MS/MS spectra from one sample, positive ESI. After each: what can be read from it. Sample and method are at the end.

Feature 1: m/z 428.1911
393.1525:100 365.1596:65[C19H25O7+ (CH5NO2 lost)] 347.1485:60[C19H23O6+ (CH7NO3 lost)] 361.1278:55[C19H21O7+ (CH9NO2 lost)] 333.1331:54[C18H21O6+ (C2H9NO3 lost)] 379.1385:51[C19H23O8+ (CH7NO lost)] 411.1633:51 315.1224:49[C18H19O5+] 287.1281:46[C17H19O4+] 351.1444:40[C18H23O7+ (C2H7NO2 lost)]
ID: Likely formula C20H26O9 ([M+NH4]+, ion C20H30NO9+). Confidence 0.97. RT 6.2 min.

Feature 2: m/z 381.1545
349.1378:100 381.1545:88[C19H25O8+ precursor] 303.1237:51[C17H19O5+ (C2H6O3 lost)] 363.1436:48[C19H23O7+ (H2O lost)] 257.1179:40[C16H17O3+] 317.1392:39[C18H21O5+ (CH2O2 + H2O lost)] 215.1071:35[C14H15O2+] 285.1125:33[C17H17O4+ (C2H8O4 lost)] 275.1284:33[C16H19O4+] 229.1231:33[C15H17O2+]
ID: Likely formula C19H24O8 ([M+H]+, ion C19H25O8+). Confidence 0.93. RT 6.1 min.

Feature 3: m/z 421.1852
421.1907:100[C22H29O8+ precursor] 403.1801:39 357.1703:34[C21H25O5+ (CH2O2 + H2O lost)] 343.1550:33[C20H23O5+ (C2H6O3 lost)] 385.1666:31 297.1490:30[C19H21O3+] 325.1440:29[C20H21O4+ (C2H8O4 lost)] 315.1227:26[C18H19O5+] 375.1830:25 297.1122:25
ID: Likely formula C22H28O8 ([M+H]+, ion C22H29O8+). Confidence 0.94. RT 5.9 min.

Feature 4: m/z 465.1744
465.1739:100[C23H29O10+ precursor] 447.1574:14 433.1481:11[C22H25O9+ (CH4O lost)] 341.1382:8[C20H21O5+] 369.1301:8 281.1181:8[C18H17O3+] 295.1331:8[C19H19O3+] 387.1875:7 309.1117:7 299.1281:7[C18H19O4+]
ID: Tentative composition C23H29O10+. This scan alone may not settle the call. Confidence 0.79. RT 6.2 min.

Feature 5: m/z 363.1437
363.1425:100[C19H23O7+ precursor] 317.1757:19 345.1337:19[C19H21O6+ (H2O lost)] 317.1386:16[C18H21O5+ (CH2O2 lost)] 299.1646:16 257.1174:16[C16H17O3+] 299.1283:16[C18H19O4+ (CH2O2 + H2O lost)] 345.1707:16 229.1219:16[C15H17O2+] 327.1595:14
ID: Likely formula C19H22O7 ([M+H]+, ion C19H23O7+). Confidence 0.76. RT 5.9 min.
Candidates for C19H22O7 [M+H]+, with the chance of each: Nagilactone C, CC(C)c1oc(=O)cc2c1C(O)C1OC(=O)C3(C)C(O)C4OC4C2(C)C13 (0.39) | COC(=O)CC1OC(=O)C=C2C3(C)CCCC4(C)C(=O)OC(C43)C3OC213 (0.09) | CC(CO)C1OC(=O)C=C2C3(C)CC4OC4C4(C)C(=O)OC(C34)C3OC213 (0.09) | something else (0.43)

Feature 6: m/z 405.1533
405.1525:100[C21H25O8+ precursor] 387.1379:12 387.1864:11 327.1233:9[C19H19O5+ (C2H6O3 lost)] 299.1278:9[C18H19O4+] 281.1182:8[C18H17O3+] 373.1264:8 359.1483:8[C20H23O6+ (CH2O2 lost)] 341.1708:8 341.1447:7
ID: Composition C21H25O8+; not identified further. Confidence 0.97. RT 6.1 min.

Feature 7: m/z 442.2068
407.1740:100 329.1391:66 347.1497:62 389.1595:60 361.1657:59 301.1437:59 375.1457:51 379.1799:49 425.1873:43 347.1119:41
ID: Likely formula C21H28O9 ([M+NH4]+, ion C21H32NO9+). RT 6.1 min.

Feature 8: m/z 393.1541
393.1530:100[C20H25O8+ precursor] 375.1429:22[C20H23O7+ (H2O lost)] 329.1435:19 269.1177:17[C17H17O3+] 315.1228:17[C18H19O5+ (C2H6O3 lost)] 287.1287:16[C17H19O4+] 343.1605:15 255.1378:15[C17H19O2+] 347.1492:14[C19H23O6+ (CH2O2 lost)] 227.1069:14[C15H15O2+]
ID: Likely formula C20H24O8 ([M+H]+, ion C20H25O8+). Confidence 0.89. RT 6.1 min.

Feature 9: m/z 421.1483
421.1474:100[C21H25O9+ precursor] 403.1823:13 357.1705:10 297.1490:10[C19H21O3+] 403.1367:10 343.1515:10 311.1278:9[C19H19O4+] 283.1330:8[C18H19O3+] 343.1177:8[C19H19O6+ (C2H6O3 lost)] 255.1021:8[C16H15O3+]
ID: Composition C21H25O9+; not identified further. Confidence 0.97. RT 5.9 min.

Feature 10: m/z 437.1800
419.1718:100 341.1385:94[C20H21O5+ (C2H8O4 lost)] 313.1440:92[C19H21O4+] 299.1284:83[C18H19O4+] 401.1577:81 405.1621:78 267.1379:75[C18H19O2+] 271.1325:75[C17H19O3+] 359.1499:73[C20H23O6+ (C2H6O3 lost)] 391.1777:72
ID: Likely formula C22H28O9 ([M+H]+, ion C22H29O9+). Confidence 0.96. RT 6.1 min.

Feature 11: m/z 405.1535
405.1531:100[C21H25O8+ precursor] 387.1378:12 387.1858:10 281.1178:8[C18H17O3+] 359.1462:8 327.1601:8[C20H23O4+ (CH2O4 lost)] 341.1751:7 267.1372:7[C18H19O2+] 373.1273:7[C20H21O7+ (CH4O lost)] 239.1067:7[C16H15O2+]
ID: Tentative composition C21H25O8+. This scan alone may not settle the call. Confidence 0.82. RT 6.0 min.

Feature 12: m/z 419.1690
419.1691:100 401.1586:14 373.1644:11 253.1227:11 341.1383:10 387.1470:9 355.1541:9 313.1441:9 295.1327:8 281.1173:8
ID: Reads as calcium adduct ion (CaC16H31N2O8+). Confidence 0.66. RT 6.1 min.

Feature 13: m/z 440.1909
405.1500:100 345.1334:86[C19H21O6+ (C2H9NO3 lost)] 423.1616:72 327.1231:65[C19H19O5+] 359.1489:61[C20H23O6+ (CH7NO3 lost)] 377.1603:60[C20H25O7+ (CH5NO2 lost)] 373.1281:54[C20H21O7+ (CH9NO2 lost)] 387.1379:49 391.1371:48 299.1281:45[C18H19O4+]
ID: Composition C21H30NO9+; not identified further. Confidence 0.99. RT 6.1 min.

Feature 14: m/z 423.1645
423.1674:100[C21H27O9+ precursor] 405.1482:22 327.1232:21[C19H19O5+ (C2H8O4 lost)] 299.1282:21[C18H19O4+] 359.1492:18[C20H23O6+ (CH2O2 + H2O lost)] 239.1074:16[C16H15O2+] 271.1329:15[C17H19O3+] 285.1121:15[C17H17O4+] 345.1334:15[C19H21O6+ (C2H6O3 lost)] 391.1385:15[C20H23O8+ (CH4O lost)]
ID: Likely formula C21H26O9 ([M+H]+, ion C21H27O9+). Confidence 0.86. RT 6.1 min.

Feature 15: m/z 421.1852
421.1880:100[C22H29O8+ precursor] 403.1802:28 343.1546:20[C20H23O5+ (C2H6O3 lost)] 385.1645:19[C22H25O6+ (2 H2O lost)] 297.1487:19[C19H21O3+] 325.1431:18[C20H21O4+ (C2H8O4 lost)] 357.1706:18[C21H25O5+ (CH2O2 + H2O lost)] 269.1177:17[C17H17O3+] 311.1276:17[C19H19O4+] 283.1328:17[C18H19O3+]
ID: Likely formula C22H28O8 ([M+H]+, ion C22H29O8+). Confidence 0.93. RT 6.0 min.

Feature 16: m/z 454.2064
419.1729:100 437.1873:62 401.1569:62 359.1499:51[C20H23O6+ (C2H9NO3 lost)] 341.1385:50[C20H21O5+] 373.1651:50[C21H25O6+ (CH7NO3 lost)] 391.1807:44 313.1443:38[C19H21O4+] 387.1467:38 405.1592:37
ID: Likely formula C22H28O9 ([M+NH4]+, ion C22H32NO9+). This scan alone may not settle the call. Confidence 0.92. RT 6.1 min.

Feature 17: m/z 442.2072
407.1751:100 389.1595:71[C21H25O7+ (2 H2O + NH3 lost)] 329.1389:68[C19H21O5+] 361.1654:61[C20H25O6+ (CH7NO3 lost)] 347.1495:56[C19H23O6+ (C2H9NO3 lost)] 375.1481:53 407.1311:51 301.1436:46[C18H21O4+] 347.1121:43[C18H19O7+ (C3H13NO2 lost)] 425.1425:40
ID: Likely formula C21H28O9 ([M+NH4]+, ion C21H32NO9+). Confidence 0.97. RT 6.0 min.

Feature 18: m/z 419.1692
419.1688:100[C22H27O8+ precursor] 401.1577:14 313.1441:10[C19H21O4+] 341.1382:10[C20H21O5+ (C2H6O3 lost)] 355.1544:9[C21H23O5+ (CH2O2 + H2O lost)] 295.1332:9[C19H19O3+] 387.1443:9[C21H23O7+ (CH4O lost)] 373.1648:9[C21H25O6+ (CH2O2 lost)] 281.1172:9[C18H17O3+] 359.1479:8[C20H23O6+ (C2H4O2 lost)]
ID: Tentative composition C22H27O8+. This scan alone may not settle the call. Confidence 0.90. RT 6.2 min.

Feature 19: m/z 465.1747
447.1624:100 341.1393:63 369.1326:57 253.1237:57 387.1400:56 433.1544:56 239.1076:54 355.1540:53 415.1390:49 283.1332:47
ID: Reads as metal adduct ion. Confidence 0.57. RT 5.9 min.

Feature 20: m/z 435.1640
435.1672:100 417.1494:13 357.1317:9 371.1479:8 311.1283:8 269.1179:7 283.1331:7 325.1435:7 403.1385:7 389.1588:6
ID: Reads as metal adduct ion. Confidence 0.58. RT 5.9 min.

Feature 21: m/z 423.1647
423.1636:100[C21H27O9+ precursor] 299.1281:22[C18H19O4+] 405.1496:21 345.1331:20[C19H21O6+ (C2H6O3 lost)] 327.1224:19[C19H19O5+ (C2H8O4 lost)] 359.1495:18[C20H23O6+ (CH2O2 + H2O lost)] 391.1406:17 363.1447:17[C19H23O7+ (C2H4O2 lost)] 257.1172:16[C16H17O3+] 317.1385:16[C18H21O5+]
ID: Likely formula C21H26O9 ([M+H]+, ion C21H27O9+). Confidence 0.87. RT 6.0 min.

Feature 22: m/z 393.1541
393.1532:100[C20H25O8+ precursor] 375.1404:20 329.1388:18[C19H21O5+ (CH2O2 + H2O lost)] 315.1228:18[C18H19O5+ (C2H6O3 lost)] 347.1494:17[C19H23O6+ (CH2O2 lost)] 269.1174:16[C17H17O3+] 241.1228:15[C16H17O2+] 227.1075:13[C15H15O2+] 287.1283:13[C17H19O4+] 361.1299:12
ID: Likely formula C20H24O8 ([M+H]+, ion C20H25O8+). Confidence 0.91. RT 5.9 min.

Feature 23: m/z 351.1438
351.1428:100[C18H23O7+ precursor] 333.1701:55 333.1331:47[C18H21O6+ (H2O lost)] 273.1123:46[C16H17O4+ (C2H6O3 lost)] 305.1387:45[C17H21O5+ (CH2O2 lost)] 287.1279:43[C17H19O4+ (CH2O2 + H2O lost)] 287.1640:41 259.1330:39[C16H19O3+ (C2H4O4 lost)] 171.1168:38[C13H15+] 157.1012:38[C12H13+]
ID: Likely formula C18H22O7 ([M+H]+, ion C18H23O7+). Confidence 0.90. RT 6.1 min.

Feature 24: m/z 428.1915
393.1523:100 333.1334:62[C18H21O6+ (C2H9NO3 lost)] 347.1493:55[C19H23O6+ (CH7NO3 lost)] 365.1599:55[C19H25O7+ (CH5NO2 lost)] 315.1230:49[C18H19O5+] 411.1644:49[C20H27O9+ (NH3 lost)] 361.1285:48[C19H21O7+ (CH9NO2 lost)] 351.1448:45[C18H23O7+ (C2H7NO2 lost)] 375.1413:43 379.1400:43[C19H23O8+ (CH7NO lost)]
ID: Likely formula C20H26O9 ([M+NH4]+, ion C20H30NO9+). Confidence 0.97. RT 6.1 min.

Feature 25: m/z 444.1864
409.1447:100 349.1285:90[C18H21O7+ (C2H9NO3 lost)] 331.1176:61[C18H19O6+] 381.1544:61[C19H25O8+ (CH5NO2 lost)] 395.1315:59 377.1216:58 363.1440:58[C19H23O7+ (CH7NO3 lost)] 391.1326:48 303.1232:48[C17H19O5+] 289.1076:47
ID: Composition C20H30NO10+; not identified further. Confidence 1.00. RT 5.8 min.

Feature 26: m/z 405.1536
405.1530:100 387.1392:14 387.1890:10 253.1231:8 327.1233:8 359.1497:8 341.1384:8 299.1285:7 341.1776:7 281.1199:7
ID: Reads as calcium adduct ion (CaC15H29N2O8+). Confidence 0.69. RT 5.8 min.

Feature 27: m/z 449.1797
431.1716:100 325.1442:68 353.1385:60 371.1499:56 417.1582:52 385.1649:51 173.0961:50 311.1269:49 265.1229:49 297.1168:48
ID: Reads as metal adduct ion. Confidence 0.62. RT 6.1 min.

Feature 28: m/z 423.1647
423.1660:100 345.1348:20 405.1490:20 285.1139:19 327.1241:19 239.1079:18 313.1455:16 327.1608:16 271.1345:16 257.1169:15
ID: Composition C21H27O9+; not identified further. This scan alone may not settle the call. RT 6.2 min.

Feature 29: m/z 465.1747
465.1758:100[C23H29O10+ precursor] 447.1622:18 387.1428:13[C21H23O7+ (C2H6O3 lost)] 341.1382:12[C20H21O5+] 295.1331:12[C19H19O3+] 299.1280:11[C18H19O4+] 369.1332:11[C21H21O6+ (C2H8O4 lost)] 433.1497:11[C22H25O9+ (CH4O lost)] 327.1225:10[C19H19O5+] 253.1227:9[C17H17O2+]
ID: Tentative composition C23H29O10+. Confidence 0.85. RT 5.8 min.

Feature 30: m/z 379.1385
379.1369:100[C19H23O8+ precursor] 361.1655:35 315.1595:30 343.1545:24 301.1438:24[C18H21O4+ (CH2O4 lost)] 287.1285:21[C17H19O4+ (C2H4O4 lost)] 361.1276:19[C19H21O7+ (H2O lost)] 255.1383:19[C17H19O2+] 241.1223:19[C16H17O2+] 227.1071:18[C15H15O2+]
ID: Tentative composition C19H23O8+. Confidence 0.81. RT 5.8 min.

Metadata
Source given for the study: environmental samples
Mass spectrometer: Q Exactive
Run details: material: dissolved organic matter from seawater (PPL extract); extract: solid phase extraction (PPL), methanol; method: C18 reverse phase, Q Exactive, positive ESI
Project: Lab ETNP 2017 and 2018
Keywords: DOM, marine metabolomes
Accession: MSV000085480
